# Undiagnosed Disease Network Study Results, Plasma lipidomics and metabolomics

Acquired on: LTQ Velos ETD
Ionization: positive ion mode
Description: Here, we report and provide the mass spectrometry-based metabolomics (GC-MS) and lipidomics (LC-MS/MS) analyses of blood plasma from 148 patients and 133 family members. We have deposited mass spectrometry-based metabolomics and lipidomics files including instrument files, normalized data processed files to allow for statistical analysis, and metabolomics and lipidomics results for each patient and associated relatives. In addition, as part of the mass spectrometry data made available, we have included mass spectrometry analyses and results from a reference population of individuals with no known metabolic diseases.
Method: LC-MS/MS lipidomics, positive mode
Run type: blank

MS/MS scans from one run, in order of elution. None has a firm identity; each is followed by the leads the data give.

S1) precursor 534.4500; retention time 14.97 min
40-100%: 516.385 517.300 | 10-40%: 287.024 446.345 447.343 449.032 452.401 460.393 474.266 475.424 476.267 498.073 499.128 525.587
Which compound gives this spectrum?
Ion formula probably C33H60NO4+. This scan alone may not settle the call. Much of the strong signal is not assigned to this ion.

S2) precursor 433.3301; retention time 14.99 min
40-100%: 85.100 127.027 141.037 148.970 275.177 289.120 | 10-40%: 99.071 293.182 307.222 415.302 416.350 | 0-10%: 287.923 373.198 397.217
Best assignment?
Ion formula probably C27H45O4+. This scan alone may not settle the call. Much of the strong signal is not assigned to this ion.

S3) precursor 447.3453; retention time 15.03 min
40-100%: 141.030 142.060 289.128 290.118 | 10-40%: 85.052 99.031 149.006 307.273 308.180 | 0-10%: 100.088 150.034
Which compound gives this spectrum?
Ion formula probably C28H47O4+. This scan alone may not settle the call. Much of the strong signal is not assigned to this ion.

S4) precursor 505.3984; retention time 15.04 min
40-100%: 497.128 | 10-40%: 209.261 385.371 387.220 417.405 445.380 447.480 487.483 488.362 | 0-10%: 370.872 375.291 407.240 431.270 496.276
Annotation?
Ion formula probably C30H53N2O4+. This scan alone may not settle the call. Much of the strong signal is not assigned to this ion.

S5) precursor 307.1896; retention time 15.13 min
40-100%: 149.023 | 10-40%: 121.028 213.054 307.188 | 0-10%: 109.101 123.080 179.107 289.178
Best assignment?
Formula candidates: C18H27O4+ (score 0.90, explains 83%). If C18H27O4+: fragments: 149.023 C8H5O3+, 121.028 C7H5O2+.

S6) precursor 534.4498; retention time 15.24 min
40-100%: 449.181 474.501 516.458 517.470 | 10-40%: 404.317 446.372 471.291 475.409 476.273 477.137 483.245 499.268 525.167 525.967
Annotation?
Ion formula probably C33H60NO4+. This scan alone may not settle the call. Much of the strong signal is not assigned to this ion.

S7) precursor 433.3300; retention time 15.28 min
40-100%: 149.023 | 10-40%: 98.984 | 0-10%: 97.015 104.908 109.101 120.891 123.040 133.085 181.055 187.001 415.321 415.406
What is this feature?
Ion formula probably C27H45O4+.
Annotated peaks: 149.023 C8H5O3+

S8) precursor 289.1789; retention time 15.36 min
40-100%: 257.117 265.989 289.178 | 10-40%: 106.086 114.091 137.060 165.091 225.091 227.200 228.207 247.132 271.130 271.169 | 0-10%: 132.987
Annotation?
Mass differences fit H2O to 271.169, C3H6 to 247.132.

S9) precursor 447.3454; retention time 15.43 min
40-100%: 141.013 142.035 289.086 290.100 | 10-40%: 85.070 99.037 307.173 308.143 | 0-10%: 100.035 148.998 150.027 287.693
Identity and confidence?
Ion formula probably C28H47O4+. This scan alone may not settle the call. Much of the strong signal is not assigned to this ion.

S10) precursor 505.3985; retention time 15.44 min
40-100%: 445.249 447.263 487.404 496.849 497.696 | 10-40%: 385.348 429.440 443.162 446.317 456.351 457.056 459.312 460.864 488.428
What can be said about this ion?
Ion formula probably C30H53N2O4+. This scan alone may not settle the call. Much of the strong signal is not assigned to this ion.

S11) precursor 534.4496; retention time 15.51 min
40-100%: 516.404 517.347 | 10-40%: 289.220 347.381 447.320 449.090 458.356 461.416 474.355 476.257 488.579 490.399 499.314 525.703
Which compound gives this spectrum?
Ion formula probably C33H60NO4+. This scan alone may not settle the call. Much of the strong signal is not assigned to this ion.

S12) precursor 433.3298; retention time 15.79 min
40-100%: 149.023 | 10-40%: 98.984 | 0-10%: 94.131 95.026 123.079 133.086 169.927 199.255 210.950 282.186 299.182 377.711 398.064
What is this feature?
Ion formula probably C27H45O4+.
Annotated peaks: 149.023 C8H5O3+
Possible structures for C27H44O4 [M+H]+ (probability): 2-O-decyl 1-O-nonyl benzene-1,2-dicarboxylate, CCCCCCCCCCOC(=O)c1ccccc1C(=O)OCCCCCCCCC 0.16; not listed 0.84

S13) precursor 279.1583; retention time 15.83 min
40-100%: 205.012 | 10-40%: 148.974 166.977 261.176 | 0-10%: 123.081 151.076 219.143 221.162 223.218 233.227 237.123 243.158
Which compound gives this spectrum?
Composition C16H23O4+; not identified further. This scan alone may not settle the call. Much of the strong signal is not assigned to this ion.

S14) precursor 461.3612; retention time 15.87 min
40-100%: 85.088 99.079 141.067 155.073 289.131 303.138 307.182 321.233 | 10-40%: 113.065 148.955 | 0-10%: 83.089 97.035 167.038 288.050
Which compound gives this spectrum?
Ion formula probably C29H49O4+. This scan alone may not settle the call. Much of the strong signal is not assigned to this ion.

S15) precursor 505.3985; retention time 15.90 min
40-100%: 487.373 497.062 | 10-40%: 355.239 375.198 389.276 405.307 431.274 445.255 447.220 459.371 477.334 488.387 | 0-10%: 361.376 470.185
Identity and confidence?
Ion formula probably C30H53N2O4+. This scan alone may not settle the call. Much of the strong signal is not assigned to this ion.

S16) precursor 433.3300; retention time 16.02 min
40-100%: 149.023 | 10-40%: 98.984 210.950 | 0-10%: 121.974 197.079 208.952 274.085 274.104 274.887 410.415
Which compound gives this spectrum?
Ion formula probably C27H45O4+.
Annotated peaks: 149.023 C8H5O3+
Possible structures for C27H44O4 [M+H]+ (probability): 2-O-decyl 1-O-nonyl benzene-1,2-dicarboxylate, CCCCCCCCCCOC(=O)c1ccccc1C(=O)OCCCCCCCCC 0.16; not listed 0.84

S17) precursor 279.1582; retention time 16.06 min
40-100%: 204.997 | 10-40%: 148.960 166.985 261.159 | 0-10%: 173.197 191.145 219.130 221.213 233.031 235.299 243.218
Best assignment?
Composition C16H23O4+; not identified further. This scan alone may not settle the call. Much of the strong signal is not assigned to this ion.

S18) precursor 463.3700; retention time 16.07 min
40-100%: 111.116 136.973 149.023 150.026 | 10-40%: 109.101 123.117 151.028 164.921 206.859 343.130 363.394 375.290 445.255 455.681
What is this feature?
Ion formula probably C29H49O4+. The selected precursor is its M+2 isotope peak.

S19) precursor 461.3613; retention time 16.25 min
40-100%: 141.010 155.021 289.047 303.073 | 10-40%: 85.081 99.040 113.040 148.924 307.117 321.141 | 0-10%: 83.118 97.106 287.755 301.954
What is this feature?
Ion formula probably C29H49O4+. This scan alone may not settle the call. Much of the strong signal is not assigned to this ion.

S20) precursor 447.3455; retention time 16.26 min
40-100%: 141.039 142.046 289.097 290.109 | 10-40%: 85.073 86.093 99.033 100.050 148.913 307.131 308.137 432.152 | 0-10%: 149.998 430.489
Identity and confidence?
Ion formula probably C28H47O4+. This scan alone may not settle the call. Much of the strong signal is not assigned to this ion.

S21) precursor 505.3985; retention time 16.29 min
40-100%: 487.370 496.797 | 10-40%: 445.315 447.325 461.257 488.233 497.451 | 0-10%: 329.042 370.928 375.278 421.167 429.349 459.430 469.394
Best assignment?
Ion formula probably C30H53N2O4+. This scan alone may not settle the call.

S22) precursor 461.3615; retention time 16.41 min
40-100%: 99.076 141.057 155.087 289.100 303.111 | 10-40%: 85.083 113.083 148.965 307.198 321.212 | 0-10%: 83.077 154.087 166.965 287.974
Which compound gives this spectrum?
Ion formula probably C29H49O4+. This scan alone may not settle the call. Much of the strong signal is not assigned to this ion.

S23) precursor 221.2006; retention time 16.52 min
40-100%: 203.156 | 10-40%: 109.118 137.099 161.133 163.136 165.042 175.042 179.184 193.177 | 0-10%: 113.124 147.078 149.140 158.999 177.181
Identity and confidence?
Fragments with one fitting formula: 161.133 C12H17+.

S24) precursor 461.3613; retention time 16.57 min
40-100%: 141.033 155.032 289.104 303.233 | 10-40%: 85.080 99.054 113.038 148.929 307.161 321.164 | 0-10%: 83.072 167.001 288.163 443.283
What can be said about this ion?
Composition C29H49O4+; not identified further. This scan alone may not settle the call. Much of the strong signal is not assigned to this ion.

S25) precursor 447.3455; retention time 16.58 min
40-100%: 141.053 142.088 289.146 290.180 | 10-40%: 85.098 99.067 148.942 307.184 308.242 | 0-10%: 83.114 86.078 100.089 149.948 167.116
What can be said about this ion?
Ion formula probably C28H47O4+. This scan alone may not settle the call. Much of the strong signal is not assigned to this ion.

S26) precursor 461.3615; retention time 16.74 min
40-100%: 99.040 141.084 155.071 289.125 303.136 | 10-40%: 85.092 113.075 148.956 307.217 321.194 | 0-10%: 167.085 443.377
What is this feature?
Ion formula probably C29H49O4+. This scan alone may not settle the call. Much of the strong signal is not assigned to this ion.

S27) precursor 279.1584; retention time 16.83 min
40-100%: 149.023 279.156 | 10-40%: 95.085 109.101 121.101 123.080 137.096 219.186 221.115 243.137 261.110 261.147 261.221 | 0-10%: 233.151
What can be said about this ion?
Ion C16H23O4+, likely [M+H]+ of C16H22O4; structure open.
Annotated peaks: 95.085 C7H11+; 109.101 C8H13+; 121.101 C9H13+; 123.080 C8H11O+; 137.096 C9H13O+; 149.023 C8H5O3+; 243.137 C16H19O2+ loss of 2 H2O; 261.147 C16H21O3+ loss of H2O; 279.156 C16H23O4+ precursor
Possible structures for C16H22O4 [M+H]+ (probability): Octyl hydrogen phthalate, CCCCCCCCOC(=O)c1ccccc1C(=O)O 0.16; Dibutyl phthalate, CCCCOC(=O)c1ccccc1C(=O)OCCCC 0.14; MEHP, CCCCC(CC)COC(=O)c1ccccc1C(=O)O 0.07; not listed 0.63

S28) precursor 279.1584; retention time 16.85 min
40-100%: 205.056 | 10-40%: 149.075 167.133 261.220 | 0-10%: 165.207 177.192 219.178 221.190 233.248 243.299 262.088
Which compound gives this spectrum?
Composition C16H23O4+; not identified further. This scan alone may not settle the call. Much of the strong signal is not assigned to this ion.

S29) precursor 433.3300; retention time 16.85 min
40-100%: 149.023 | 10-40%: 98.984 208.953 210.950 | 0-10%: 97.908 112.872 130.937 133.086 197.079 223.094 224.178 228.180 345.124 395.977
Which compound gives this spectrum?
Ion formula probably C27H45O4+.
Annotated peaks: 149.023 C8H5O3+
Possible structures for C27H44O4 [M+H]+ (probability): 2-O-decyl 1-O-nonyl benzene-1,2-dicarboxylate, CCCCCCCCCCOC(=O)c1ccccc1C(=O)OCCCCCCCCC 0.16; not listed 0.84
